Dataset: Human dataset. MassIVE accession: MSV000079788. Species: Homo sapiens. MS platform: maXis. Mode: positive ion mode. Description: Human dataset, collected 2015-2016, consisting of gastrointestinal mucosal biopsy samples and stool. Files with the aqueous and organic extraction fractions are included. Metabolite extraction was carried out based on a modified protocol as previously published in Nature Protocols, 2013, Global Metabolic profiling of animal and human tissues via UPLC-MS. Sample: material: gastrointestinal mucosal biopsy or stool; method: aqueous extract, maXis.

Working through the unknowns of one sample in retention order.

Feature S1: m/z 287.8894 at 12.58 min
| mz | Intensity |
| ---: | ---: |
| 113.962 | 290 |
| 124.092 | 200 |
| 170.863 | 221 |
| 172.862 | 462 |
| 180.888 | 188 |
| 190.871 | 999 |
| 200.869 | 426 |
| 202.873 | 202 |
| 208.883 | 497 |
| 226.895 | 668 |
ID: Reads as inorganic or metal-containing ion. Confidence 0.65.

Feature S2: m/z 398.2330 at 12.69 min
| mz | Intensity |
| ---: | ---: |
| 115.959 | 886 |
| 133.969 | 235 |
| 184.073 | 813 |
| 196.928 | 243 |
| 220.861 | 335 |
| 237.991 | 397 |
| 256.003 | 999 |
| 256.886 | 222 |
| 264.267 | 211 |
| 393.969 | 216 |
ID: No annotation.

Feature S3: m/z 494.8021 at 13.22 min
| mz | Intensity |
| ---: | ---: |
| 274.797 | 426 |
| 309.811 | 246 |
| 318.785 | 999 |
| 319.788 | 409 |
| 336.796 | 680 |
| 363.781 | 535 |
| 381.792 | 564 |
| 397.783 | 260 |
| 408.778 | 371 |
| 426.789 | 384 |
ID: Reads as inorganic or metal-containing ion. Confidence 0.65.

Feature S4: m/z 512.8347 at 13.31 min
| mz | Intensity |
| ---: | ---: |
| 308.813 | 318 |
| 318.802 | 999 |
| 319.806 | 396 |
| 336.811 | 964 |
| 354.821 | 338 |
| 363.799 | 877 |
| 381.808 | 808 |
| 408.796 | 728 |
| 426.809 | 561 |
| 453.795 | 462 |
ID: Reads as inorganic or metal-containing ion. Confidence 0.65.

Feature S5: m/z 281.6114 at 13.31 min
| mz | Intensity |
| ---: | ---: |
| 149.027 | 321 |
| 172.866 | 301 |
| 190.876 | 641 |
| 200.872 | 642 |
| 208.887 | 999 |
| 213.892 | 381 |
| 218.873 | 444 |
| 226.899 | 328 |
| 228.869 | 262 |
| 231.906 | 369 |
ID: Reads as inorganic or metal-containing ion. Confidence 0.65.

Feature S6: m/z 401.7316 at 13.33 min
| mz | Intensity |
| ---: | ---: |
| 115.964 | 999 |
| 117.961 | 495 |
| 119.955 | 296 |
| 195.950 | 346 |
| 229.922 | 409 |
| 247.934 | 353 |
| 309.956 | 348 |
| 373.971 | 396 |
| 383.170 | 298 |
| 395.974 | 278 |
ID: Reads as inorganic or metal-containing ion. Confidence 0.65.

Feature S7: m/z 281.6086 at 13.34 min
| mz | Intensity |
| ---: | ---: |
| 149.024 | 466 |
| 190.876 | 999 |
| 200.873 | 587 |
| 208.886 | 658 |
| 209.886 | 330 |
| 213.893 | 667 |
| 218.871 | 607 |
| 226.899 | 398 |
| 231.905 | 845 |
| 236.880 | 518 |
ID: Reads as inorganic or metal-containing ion. Confidence 0.65.

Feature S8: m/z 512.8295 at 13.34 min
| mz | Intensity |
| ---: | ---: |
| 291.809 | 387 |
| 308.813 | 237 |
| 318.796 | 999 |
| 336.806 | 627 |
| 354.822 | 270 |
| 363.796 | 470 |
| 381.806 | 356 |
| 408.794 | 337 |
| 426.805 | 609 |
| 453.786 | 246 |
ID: Reads as inorganic or metal-containing ion. Confidence 0.65.

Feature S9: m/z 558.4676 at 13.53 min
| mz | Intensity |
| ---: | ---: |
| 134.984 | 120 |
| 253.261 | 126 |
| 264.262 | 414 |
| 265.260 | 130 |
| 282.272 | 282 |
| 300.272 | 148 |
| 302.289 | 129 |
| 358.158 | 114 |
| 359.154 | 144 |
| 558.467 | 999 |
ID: No confident match or formula.

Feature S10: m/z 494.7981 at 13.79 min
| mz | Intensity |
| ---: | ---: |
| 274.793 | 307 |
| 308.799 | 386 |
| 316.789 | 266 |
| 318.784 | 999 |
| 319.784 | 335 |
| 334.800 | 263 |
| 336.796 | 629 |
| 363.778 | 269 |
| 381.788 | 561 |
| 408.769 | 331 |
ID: Reads as inorganic or metal-containing ion. Confidence 0.65.

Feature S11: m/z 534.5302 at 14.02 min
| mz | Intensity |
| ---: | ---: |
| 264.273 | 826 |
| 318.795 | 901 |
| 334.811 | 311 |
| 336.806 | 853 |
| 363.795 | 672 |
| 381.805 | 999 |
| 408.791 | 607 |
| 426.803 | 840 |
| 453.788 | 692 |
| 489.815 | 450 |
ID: Reads as inorganic or metal-containing ion. Confidence 0.65.

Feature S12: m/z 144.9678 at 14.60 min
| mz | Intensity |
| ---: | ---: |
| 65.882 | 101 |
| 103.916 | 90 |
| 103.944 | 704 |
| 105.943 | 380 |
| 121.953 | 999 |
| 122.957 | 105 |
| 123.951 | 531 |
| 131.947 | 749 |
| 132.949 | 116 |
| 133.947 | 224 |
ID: Reads as inorganic or metal-containing ion. Confidence 0.80.

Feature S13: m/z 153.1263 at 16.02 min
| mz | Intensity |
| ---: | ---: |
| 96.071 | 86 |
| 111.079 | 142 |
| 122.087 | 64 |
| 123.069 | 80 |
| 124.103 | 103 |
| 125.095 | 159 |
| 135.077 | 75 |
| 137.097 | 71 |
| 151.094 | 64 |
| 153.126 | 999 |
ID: Tentative composition C10H17O+. A better scan would help confirm this.

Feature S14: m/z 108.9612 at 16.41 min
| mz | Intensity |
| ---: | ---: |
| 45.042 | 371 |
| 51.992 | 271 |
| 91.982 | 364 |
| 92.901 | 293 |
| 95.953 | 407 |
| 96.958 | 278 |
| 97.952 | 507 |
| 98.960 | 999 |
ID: Reads as inorganic or metal-containing ion. Confidence 0.65.

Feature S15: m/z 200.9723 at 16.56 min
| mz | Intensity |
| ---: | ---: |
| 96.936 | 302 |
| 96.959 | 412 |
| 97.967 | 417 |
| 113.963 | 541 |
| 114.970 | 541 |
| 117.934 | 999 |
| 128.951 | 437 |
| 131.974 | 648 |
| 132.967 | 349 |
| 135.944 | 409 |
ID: Reads as inorganic or metal-containing ion. Confidence 0.65.
